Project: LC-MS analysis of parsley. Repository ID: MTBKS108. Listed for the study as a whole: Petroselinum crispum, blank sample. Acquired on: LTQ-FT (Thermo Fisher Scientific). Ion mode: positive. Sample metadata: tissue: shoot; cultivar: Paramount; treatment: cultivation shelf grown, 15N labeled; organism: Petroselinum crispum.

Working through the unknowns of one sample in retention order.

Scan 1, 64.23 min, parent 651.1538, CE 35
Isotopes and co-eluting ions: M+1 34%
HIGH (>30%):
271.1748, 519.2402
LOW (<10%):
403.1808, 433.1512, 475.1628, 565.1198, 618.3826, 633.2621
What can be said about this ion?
The ion is C29H31O17+. This scan alone may not settle the call. Much of the strong signal is not assigned to this ion.

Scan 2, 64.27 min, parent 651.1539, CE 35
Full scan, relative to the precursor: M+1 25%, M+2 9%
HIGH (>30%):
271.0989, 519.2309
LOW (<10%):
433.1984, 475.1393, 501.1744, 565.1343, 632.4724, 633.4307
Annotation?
The ion is C29H31O17+. This scan alone may not settle the call.

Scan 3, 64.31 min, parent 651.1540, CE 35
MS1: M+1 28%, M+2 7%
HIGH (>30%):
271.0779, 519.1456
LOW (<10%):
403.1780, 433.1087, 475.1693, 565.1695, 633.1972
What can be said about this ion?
The ion is C29H31O17+. This scan alone may not settle the call.

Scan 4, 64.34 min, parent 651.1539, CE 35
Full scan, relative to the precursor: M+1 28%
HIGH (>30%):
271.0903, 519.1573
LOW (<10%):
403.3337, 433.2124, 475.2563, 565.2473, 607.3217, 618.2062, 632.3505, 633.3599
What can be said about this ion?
The ion is C29H31O17+. This scan alone may not settle the call. Much of the strong signal is not assigned to this ion.

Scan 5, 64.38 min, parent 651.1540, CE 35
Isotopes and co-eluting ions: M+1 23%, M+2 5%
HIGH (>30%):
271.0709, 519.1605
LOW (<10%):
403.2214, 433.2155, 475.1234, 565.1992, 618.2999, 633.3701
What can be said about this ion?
The ion is C29H31O17+. This scan alone may not settle the call. Much of the strong signal is not assigned to this ion.

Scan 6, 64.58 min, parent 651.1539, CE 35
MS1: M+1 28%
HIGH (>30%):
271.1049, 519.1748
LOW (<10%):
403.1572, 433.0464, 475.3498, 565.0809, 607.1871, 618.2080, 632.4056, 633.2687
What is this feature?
The ion is C29H31O17+. This scan alone may not settle the call.

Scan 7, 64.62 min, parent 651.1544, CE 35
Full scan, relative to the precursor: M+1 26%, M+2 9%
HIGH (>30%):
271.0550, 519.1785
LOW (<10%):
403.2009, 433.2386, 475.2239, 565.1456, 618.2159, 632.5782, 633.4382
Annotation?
The ion is C29H31O17+. This scan alone may not settle the call. Estimated probability 0.98.

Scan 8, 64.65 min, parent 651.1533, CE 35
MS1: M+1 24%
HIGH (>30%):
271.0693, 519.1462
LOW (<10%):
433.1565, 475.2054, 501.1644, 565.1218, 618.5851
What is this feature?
The ion is C29H31O17+. This scan alone may not settle the call. Much of the strong signal is not assigned to this ion.

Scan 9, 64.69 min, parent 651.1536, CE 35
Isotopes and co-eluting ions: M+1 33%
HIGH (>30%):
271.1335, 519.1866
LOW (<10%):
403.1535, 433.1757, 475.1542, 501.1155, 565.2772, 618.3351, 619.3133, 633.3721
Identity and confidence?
The ion is C29H31O17+. This scan alone may not settle the call. Estimated probability 0.96.
Assigned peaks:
519.1866 C26H31O11+
271.1335 C17H19O3+

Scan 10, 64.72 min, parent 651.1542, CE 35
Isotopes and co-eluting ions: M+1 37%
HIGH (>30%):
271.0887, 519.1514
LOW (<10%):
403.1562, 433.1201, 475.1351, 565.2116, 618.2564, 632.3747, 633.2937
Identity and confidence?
The ion is C29H31O17+. This scan alone may not settle the call. Much of the strong signal is not assigned to this ion.

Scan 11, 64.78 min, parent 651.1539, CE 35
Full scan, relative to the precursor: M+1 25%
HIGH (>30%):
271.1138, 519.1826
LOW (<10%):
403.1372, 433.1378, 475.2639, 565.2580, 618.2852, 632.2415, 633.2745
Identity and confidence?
The ion is C29H31O17+. This scan alone may not settle the call.

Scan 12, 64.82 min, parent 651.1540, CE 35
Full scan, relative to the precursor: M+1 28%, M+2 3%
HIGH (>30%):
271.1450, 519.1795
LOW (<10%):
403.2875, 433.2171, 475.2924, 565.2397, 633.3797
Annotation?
The ion is C29H31O17+. This scan alone may not settle the call. Much of the strong signal is not assigned to this ion.

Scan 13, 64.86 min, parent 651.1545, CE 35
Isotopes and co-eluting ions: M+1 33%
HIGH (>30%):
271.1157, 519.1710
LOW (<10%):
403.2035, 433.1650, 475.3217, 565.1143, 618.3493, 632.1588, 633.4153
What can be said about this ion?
The ion is C29H31O17+. This scan alone may not settle the call.

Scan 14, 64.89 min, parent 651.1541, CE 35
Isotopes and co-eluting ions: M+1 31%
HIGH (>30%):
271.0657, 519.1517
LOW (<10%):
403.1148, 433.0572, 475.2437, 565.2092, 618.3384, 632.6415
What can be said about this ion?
The ion is C29H31O17+. This scan alone may not settle the call. Estimated probability 0.98.
Assigned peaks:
519.1517 C25H27O12+
271.0657 C8H15O10+

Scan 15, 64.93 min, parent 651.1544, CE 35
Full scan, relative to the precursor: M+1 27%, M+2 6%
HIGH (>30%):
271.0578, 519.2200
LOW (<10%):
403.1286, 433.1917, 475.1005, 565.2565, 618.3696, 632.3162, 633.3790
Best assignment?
The ion is C29H31O17+. This scan alone may not settle the call.
